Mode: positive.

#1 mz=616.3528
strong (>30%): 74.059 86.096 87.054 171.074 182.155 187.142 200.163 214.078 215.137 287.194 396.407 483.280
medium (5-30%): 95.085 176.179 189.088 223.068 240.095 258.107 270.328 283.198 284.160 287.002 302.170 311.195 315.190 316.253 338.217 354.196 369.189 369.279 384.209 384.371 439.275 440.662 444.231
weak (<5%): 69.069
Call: Fragments with one fitting formula: 95.085 C7H11+, 87.054 C3H7N2O+, 86.096 C5H12N+, 74.059 C3H8NO+. No confident formula. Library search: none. Elutes at 6.5 min.

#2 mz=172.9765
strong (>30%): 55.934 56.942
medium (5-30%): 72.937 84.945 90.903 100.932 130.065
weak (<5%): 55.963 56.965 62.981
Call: Likely inorganic or metal-containing ion. Confidence 0.80. Elutes at 6.4 min.

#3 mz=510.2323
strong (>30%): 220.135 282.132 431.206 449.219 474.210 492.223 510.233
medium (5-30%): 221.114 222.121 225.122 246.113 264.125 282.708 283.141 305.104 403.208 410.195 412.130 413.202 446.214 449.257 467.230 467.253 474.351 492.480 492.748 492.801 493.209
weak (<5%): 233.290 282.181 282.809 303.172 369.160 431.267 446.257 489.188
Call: Neutral losses: H2O to 492.223, 2 H2O to 474.210. No confident formula. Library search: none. Elutes at 6.4 min.

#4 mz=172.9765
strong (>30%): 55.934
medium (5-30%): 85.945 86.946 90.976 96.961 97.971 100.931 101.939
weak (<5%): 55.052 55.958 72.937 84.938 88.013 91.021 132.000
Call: Likely inorganic or metal-containing ion. Confidence 0.80. Elutes at 6.5 min.

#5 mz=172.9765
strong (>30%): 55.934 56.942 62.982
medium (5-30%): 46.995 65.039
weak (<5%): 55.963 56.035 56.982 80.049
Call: Likely inorganic or metal-containing ion. Confidence 0.80. Elutes at 6.6 min.

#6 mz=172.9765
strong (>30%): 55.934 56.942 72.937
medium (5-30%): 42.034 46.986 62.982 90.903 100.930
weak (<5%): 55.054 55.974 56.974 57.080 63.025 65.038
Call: Likely inorganic or metal-containing ion. Confidence 0.80. Elutes at 6.5 min.

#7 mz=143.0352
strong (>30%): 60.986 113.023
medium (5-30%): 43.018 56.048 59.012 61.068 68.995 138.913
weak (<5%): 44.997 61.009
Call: Fragments with one fitting formula: 113.023 C5H5O3+, 43.018 C2H3O+. No confident formula. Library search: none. Elutes at 6.5 min.

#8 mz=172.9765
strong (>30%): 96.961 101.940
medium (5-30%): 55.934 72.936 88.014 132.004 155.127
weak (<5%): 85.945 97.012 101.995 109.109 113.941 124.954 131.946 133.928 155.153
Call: Likely inorganic or metal-containing ion. Confidence 0.80. Elutes at 6.6 min.

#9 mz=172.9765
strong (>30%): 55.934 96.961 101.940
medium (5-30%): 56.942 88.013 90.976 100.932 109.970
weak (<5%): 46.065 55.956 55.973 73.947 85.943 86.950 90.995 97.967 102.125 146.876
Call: Likely inorganic or metal-containing ion. Confidence 0.80. Elutes at 6.6 min.

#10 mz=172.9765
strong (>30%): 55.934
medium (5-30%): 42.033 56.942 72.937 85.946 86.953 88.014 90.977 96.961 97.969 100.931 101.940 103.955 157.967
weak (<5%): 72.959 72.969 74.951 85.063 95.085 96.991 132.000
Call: Likely inorganic or metal-containing ion. Confidence 0.80. Elutes at 6.4 min.

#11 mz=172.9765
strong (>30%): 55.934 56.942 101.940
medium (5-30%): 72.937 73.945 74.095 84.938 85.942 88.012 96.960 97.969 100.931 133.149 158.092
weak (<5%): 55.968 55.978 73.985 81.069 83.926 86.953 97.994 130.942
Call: Likely inorganic or metal-containing ion. Confidence 0.80. Elutes at 6.6 min.

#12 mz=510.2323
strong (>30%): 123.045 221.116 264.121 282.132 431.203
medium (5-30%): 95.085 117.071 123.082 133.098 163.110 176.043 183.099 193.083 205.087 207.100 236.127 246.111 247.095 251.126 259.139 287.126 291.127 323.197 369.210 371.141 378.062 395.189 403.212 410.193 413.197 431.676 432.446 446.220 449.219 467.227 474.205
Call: Neutral losses: HNCO to 467.227. Fragments with one fitting formula: 123.045 C7H7O2+, 95.085 C7H11+. No confident formula. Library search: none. Elutes at 6.4 min.

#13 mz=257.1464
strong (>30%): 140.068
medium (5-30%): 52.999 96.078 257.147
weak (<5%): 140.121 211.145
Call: Composition C10H22N2NaO4+; not identified further. This scan alone may not settle the call. Confidence 0.96. Elutes at 6.5 min.
Annotated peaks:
  52.999 CH2NaO+
  96.078 C4H11NNa+
  140.068 C5H11NNaO2+
  257.147 C10H22N2NaO4+ precursor

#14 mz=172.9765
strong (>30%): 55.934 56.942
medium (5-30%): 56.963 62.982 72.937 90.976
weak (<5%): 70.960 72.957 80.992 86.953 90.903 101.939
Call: Likely inorganic or metal-containing ion. Confidence 0.80. Elutes at 6.4 min.

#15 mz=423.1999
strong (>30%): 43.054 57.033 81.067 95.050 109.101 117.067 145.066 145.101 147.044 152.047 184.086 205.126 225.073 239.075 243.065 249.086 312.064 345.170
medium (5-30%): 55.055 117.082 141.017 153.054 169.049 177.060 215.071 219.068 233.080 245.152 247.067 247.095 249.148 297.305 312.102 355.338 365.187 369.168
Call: Best ion formula, uncertain: C22H31O8+. This scan alone may not settle the call. Elutes at 6.5 min.

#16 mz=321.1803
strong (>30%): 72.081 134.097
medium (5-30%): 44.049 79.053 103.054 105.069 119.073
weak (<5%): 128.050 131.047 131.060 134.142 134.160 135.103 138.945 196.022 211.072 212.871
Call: Ion C17H25N2O4+, likely [M+H]+ of C17H24N2O4; structure open. Class: Carboxylic acids and derivatives. Confidence 0.85. Elutes at 6.4 min.
Annotated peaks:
  44.049 C2H6N+
  72.081 C4H10N+
  79.053 C6H7+
  103.054 C8H7+
  105.069 C8H9+
  119.073 C8H9N+•
  134.097 C9H12N+
Candidates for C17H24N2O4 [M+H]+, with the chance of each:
  CC(=O)NC(C(=O)N(C)C(Cc1ccccc1)C(=O)O)C(C)C (in silico): 18%
  other: 82%

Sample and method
Species: Aspergillus section Flavi
Instrument: Agilent Quadrupole Time-of-Flight LC/MS
Material: agar culture plugs
Extract: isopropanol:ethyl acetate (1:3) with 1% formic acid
Time: 7 days
Medium: Czapek yeast agar (CYA)
Study: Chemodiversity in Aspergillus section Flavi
